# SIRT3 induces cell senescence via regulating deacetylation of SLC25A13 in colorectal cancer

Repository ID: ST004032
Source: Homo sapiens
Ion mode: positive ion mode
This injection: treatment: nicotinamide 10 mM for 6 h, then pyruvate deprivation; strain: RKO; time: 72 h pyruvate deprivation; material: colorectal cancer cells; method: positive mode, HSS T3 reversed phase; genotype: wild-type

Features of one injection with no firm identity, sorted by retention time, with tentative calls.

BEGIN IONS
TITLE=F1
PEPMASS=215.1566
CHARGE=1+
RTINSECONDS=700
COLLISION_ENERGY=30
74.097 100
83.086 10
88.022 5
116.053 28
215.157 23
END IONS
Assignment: [M+H]+ of C11H22N2S, probably 3-cyclohexyl-1,1-diethylthiourea, CCN(CC)C(=S)NC1CCCCC1. Estimated probability 0.77.
Peak assignments: 74.097 C4H12N+ (piece *N(CC)CC) | 83.086 C6H11+ (piece *C1CCCCC1) | 88.022 C3H6NS+ | 116.053 C5H10NS+ (piece *C(=S)N(CC)CC) | 215.157 C11H23N2S+ (precursor)
Ranked candidates for C11H22N2S [M+H]+: 3-cyclohexyl-1,1-diethylthiourea, CCN(CC)C(=S)NC1CCCCC1, p=77% | none of these, p=23%

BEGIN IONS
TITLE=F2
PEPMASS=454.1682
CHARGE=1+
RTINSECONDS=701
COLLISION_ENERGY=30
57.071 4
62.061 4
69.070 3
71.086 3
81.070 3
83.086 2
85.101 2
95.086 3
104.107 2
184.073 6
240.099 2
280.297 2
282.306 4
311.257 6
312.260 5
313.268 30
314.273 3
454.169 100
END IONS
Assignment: By mass alone: 104.107 C5H14NO+, 95.086 C7H11+, 85.101 C6H13+, 83.086 C6H11+, 81.070 C6H9+, 71.086 C5H11+, 69.070 C5H9+. No confident formula. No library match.

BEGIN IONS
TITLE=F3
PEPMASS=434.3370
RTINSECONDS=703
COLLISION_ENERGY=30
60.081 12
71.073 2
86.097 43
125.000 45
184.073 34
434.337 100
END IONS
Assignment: C23H49NO4P+; most likely C23H48NO4P as [M+H]+. No structure assigned. Estimated probability 0.82.
Peak assignments: 60.081 C3H10N+ | 86.097 C5H12N+ | 125.000 C2H6O4P+ | 184.073 C5H15NO4P+ | 434.337 C23H49NO4P+ (precursor)
Ranked candidates for C23H48NO4P [M+H]+: oleylphosphocholine, CCCCCCCCC=CCCCCCCCCOP(=O)([O-])OCC[N+](C)(C)C, p=30% | none of these, p=70%

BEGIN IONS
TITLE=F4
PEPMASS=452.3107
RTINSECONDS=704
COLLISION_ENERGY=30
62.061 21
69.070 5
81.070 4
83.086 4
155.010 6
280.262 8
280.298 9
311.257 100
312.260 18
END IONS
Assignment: The ion is C22H47NO6P+. A better scan would help confirm this. The spectrum may be mixed.

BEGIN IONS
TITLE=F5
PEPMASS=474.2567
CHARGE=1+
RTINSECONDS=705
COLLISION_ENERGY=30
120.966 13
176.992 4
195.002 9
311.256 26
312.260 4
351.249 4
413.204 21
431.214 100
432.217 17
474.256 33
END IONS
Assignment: The ion is C21H42NNaO7P+.

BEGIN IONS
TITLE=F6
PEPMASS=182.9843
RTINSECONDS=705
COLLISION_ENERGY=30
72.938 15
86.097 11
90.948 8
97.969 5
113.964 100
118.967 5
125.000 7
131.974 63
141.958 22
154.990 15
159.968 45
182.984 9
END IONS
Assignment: Reads as inorganic or metal-containing ion. Estimated probability 0.80.

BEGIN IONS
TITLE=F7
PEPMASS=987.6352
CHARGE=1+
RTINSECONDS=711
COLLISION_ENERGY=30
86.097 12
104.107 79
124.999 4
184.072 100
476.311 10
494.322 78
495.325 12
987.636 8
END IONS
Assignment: Ion formula probably C48H97N2O14P2+. Estimated probability 0.88.
Peak assignments: 86.097 C5H12N+ | 104.107 C5H14NO+ | 124.999 C2H6O4P+ | 184.072 C5H15NO4P+ | 476.311 C28H44O6+• | 987.636 C48H97N2O14P2+ (precursor)

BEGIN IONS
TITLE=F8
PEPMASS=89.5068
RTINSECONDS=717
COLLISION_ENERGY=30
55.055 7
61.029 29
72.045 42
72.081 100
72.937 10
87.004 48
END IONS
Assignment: No confident formula. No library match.

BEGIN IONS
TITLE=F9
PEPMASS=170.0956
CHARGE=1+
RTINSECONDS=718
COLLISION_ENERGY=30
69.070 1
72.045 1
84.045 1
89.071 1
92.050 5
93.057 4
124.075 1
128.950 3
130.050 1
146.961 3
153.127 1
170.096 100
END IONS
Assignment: The ion is C12H12N+.

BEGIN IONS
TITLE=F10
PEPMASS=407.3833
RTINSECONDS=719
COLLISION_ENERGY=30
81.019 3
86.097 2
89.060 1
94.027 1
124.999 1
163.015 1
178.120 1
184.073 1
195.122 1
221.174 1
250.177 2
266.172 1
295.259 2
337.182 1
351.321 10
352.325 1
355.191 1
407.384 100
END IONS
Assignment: Mass differences fit C4H8 to 351.321. By mass alone: 89.060 C4H9O2+, 86.097 C5H12N+. No confident formula. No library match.

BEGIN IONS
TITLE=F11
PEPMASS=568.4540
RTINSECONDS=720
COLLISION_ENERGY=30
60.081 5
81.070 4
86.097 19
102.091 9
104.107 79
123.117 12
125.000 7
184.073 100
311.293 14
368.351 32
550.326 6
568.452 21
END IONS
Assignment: By mass alone: 123.117 C9H15+, 104.107 C5H14NO+, 102.091 C5H12NO+, 86.097 C5H12N+. Commonly read as 104.107 (choline), though other structures fit. No confident formula. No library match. The spectrum may be mixed.

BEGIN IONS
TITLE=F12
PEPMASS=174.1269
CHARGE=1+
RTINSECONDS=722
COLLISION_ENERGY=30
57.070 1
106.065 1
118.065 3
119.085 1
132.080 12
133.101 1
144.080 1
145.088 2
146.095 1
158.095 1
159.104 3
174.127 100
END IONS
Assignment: [M+H]+ of C12H15N, probably 2,2,4-Trimethyl-1,2-dihydroquinoline, CC1=CC(C)(C)Nc2ccccc21. Class: Quinolines and derivatives. Estimated probability 0.87.
Peak assignments: 57.070 C4H9+ | 106.065 C7H8N+ (loss of C5H8) | 118.065 C8H8N+ (loss of C4H8) | 119.085 C9H11+ (loss of C3H5N) | 132.080 C9H10N+ (loss of C3H6) | 133.101 C10H13+ (loss of C2H3N) | 144.080 C10H10N+ (loss of C2H6) | 145.088 C10H11N+• | 146.095 C10H12N+ (loss of C2H4) | 158.095 C11H12N+ (loss of CH4) | 159.104 C11H13N+• | 174.127 C12H16N+ (precursor)
Ranked candidates for C12H15N [M+H]+: 2,2,4-Trimethyl-1,2-dihydroquinoline, CC1=CC(C)(C)Nc2ccccc21, p=87% | none of these, p=13%

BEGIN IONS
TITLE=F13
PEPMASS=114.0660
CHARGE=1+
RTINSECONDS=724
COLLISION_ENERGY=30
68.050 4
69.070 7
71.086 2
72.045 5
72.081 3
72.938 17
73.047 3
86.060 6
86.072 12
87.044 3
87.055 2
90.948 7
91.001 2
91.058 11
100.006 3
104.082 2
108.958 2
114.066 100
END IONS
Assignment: Ion formula probably C4H8N3O+. The call may need more than this one scan.

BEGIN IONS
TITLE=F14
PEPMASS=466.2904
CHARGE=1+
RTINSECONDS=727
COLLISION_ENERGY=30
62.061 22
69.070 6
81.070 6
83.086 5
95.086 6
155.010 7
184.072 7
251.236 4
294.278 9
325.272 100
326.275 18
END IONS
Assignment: The ion is C22H45NO7P+.

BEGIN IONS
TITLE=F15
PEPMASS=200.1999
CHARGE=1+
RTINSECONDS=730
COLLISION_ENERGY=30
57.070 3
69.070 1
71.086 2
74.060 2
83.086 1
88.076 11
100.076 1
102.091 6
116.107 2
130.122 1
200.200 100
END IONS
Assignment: Likely Dodecanamide, CCCCCCCCCCCC(N)=O or a close isomer (C12H25NO, [M+H]+). Estimated probability 0.81.
Peak assignments: 57.070 C4H9+ | 69.070 C5H9+ | 71.086 C5H11+ | 74.060 C3H8NO+ | 83.086 C6H11+ | 88.076 C4H10NO+ | 100.076 C5H10NO+ | 102.091 C5H12NO+ (loss of C7H14) | 116.107 C6H14NO+ (loss of C6H12) | 130.122 C7H16NO+ (loss of C5H10) | 200.200 C12H26NO+ (precursor)
Ranked candidates for C12H25NO [M+H]+: Dodecanamide, CCCCCCCCCCCC(N)=O, p=81% | none of these, p=19%

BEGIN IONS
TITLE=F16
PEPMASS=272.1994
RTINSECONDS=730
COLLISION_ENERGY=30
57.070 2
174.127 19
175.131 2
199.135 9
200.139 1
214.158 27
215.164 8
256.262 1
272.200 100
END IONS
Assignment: Ion formula probably C18H26NO+. Estimated probability 0.84.
Peak assignments: 57.070 C4H9+ | 174.127 C12H16N+ (loss of C6H10O) | 199.135 C14H17N+• | 214.158 C15H20N+ (loss of C3H6O) | 272.200 C18H26NO+ (precursor)

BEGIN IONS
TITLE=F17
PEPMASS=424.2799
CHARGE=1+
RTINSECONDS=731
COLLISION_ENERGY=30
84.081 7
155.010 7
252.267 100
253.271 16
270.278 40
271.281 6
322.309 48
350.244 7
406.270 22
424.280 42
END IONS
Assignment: C20H43NO6P+; most likely C20H42NO6P as [M+H]+. No structure assigned. Estimated probability 0.88.
Peak assignments: 84.081 C5H10N+ | 155.010 C3H8O5P+ | 252.267 C17H34N+ | 270.278 C17H36NO+ | 350.244 C17H37NO4P+ (loss of C3H6O2) | 424.280 C20H43NO6P+ (precursor)

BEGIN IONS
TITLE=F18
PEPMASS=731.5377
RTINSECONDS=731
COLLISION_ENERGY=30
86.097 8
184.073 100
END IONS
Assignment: The ion is C40H77NO8P+. Class: Glycerophospholipids. The selected precursor is its M+1 isotope peak. Estimated probability 0.98.

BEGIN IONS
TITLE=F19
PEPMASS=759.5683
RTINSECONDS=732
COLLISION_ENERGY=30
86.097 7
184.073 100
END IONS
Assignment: A weak lead: PC 34:2, C42H80NO8P, [M+H]+. The selected precursor is its M+1 isotope peak. Estimated probability 0.50.

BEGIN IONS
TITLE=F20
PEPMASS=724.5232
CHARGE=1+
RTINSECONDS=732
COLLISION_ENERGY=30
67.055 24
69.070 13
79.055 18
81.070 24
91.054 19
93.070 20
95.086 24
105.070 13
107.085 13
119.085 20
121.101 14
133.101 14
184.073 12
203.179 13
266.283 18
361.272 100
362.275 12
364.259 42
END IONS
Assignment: The ion is C41H75NO7P+. Class: Glycerophospholipids. Estimated probability 1.00.
Peak assignments: 67.055 C5H7+ | 69.070 C5H9+ | 79.055 C6H7+ | 81.070 C6H9+ | 91.054 C7H7+ | 93.070 C7H9+ | 95.086 C7H11+ | 105.070 C8H9+ | 107.085 C8H11+ | 119.085 C9H11+ | 121.101 C9H13+ | 133.101 C10H13+ | 184.073 C5H15NO4P+ | 203.179 C15H23+ | 266.283 C18H36N+ | 364.259 C22H36O4+•

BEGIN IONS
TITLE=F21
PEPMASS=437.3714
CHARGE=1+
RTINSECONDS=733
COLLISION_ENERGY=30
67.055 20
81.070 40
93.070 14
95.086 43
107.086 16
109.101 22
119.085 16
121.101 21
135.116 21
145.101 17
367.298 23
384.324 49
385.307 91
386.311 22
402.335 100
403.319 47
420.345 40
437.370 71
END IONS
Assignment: By mass alone: 145.101 C11H13+, 135.116 C10H15+, 121.101 C9H13+, 119.085 C9H11+, 109.101 C8H13+, 107.086 C8H11+, 95.086 C7H11+, 93.070 C7H9+, 81.070 C6H9+, 67.055 C5H7+. No confident formula. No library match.

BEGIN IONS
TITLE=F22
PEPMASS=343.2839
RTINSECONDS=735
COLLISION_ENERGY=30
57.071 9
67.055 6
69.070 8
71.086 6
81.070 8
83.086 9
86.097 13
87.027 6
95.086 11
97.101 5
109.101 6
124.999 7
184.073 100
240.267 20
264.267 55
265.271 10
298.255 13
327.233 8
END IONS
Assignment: By mass alone: 109.101 C8H13+, 97.101 C7H13+, 95.086 C7H11+, 86.097 C5H12N+, 83.086 C6H11+, 81.070 C6H9+, 71.086 C5H11+, 69.070 C5H9+. No confident formula. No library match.

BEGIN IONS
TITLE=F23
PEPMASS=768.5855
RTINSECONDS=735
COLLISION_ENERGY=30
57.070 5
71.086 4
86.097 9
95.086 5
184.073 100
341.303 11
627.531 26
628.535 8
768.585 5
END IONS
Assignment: Ion formula probably C44H83NO7P+. Estimated probability 0.85. The spectrum may be mixed.
Peak assignments: 57.070 C4H9+ | 71.086 C5H11+ | 86.097 C5H12N+ | 95.086 C7H11+ | 184.073 C5H15NO4P+ | 341.303 C21H41O3+ | 768.585 C44H83NO7P+ (precursor)

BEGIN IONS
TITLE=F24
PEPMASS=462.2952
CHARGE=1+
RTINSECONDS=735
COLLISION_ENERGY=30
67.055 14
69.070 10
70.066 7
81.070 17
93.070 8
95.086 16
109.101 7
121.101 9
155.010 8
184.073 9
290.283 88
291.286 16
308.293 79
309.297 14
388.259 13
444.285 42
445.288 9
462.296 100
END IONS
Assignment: Likely the lipid LPE O-18:3 (C23H44NO6P, [M+H]+). Estimated probability 0.85.
Peak assignments: 67.055 C5H7+ | 69.070 C5H9+ | 70.066 C4H8N+ | 81.070 C6H9+ | 93.070 C7H9+ | 95.086 C7H11+ | 109.101 C8H13+ | 121.101 C9H13+ | 155.010 C3H8O5P+ | 184.073 C5H15NO4P+ | 290.283 C20H36N+ | 308.293 C20H38NO+ | 388.259 C20H39NO4P+ (loss of C3H6O2) | 444.285 C23H43NO5P+ (loss of H2O) | 462.296 C23H45NO6P+ (precursor)

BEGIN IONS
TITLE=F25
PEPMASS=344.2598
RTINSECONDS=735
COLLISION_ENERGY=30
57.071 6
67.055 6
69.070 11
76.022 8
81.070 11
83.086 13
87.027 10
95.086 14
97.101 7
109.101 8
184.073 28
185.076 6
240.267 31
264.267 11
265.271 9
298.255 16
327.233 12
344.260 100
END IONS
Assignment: Mass differences fit NH3 to 327.233, CH2O2 to 298.255. By mass alone: 109.101 C8H13+, 97.101 C7H13+, 95.086 C7H11+, 83.086 C6H11+, 81.070 C6H9+, 69.070 C5H9+, 67.055 C5H7+. No confident formula. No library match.
